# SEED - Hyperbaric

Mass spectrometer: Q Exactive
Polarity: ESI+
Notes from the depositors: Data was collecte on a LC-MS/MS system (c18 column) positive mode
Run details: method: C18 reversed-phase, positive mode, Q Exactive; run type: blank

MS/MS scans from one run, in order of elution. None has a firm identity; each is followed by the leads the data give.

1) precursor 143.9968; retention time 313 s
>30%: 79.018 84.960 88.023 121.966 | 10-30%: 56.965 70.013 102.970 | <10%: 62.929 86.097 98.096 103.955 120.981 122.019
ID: Formula: undetermined. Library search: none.

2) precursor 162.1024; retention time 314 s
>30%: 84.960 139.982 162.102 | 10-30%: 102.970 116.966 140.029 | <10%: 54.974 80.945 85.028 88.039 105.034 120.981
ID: Likely inorganic or metal-containing ion. This scan alone may not settle the call.

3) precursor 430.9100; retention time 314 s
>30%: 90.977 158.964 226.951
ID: Likely inorganic or metal-containing ion.

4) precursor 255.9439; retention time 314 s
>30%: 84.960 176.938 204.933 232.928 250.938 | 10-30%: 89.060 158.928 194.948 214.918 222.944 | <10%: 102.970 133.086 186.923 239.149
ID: Likely inorganic or metal-containing ion.

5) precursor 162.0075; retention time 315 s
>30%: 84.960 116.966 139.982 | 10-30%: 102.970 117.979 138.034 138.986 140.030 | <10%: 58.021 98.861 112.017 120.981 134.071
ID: Likely inorganic or metal-containing ion. This scan alone may not settle the call.

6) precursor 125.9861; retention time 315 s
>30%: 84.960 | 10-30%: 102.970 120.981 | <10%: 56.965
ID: Reads as calcium adduct ion (CaC3H4NO2+).

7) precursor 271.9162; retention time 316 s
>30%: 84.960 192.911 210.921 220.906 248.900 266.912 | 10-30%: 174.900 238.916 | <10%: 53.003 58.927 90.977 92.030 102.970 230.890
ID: Likely inorganic or metal-containing ion.

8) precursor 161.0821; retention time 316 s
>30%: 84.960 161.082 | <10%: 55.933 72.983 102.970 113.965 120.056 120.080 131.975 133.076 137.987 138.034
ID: Ion C8H9N4+, likely [M+H]+ of C8H8N4; structure open.
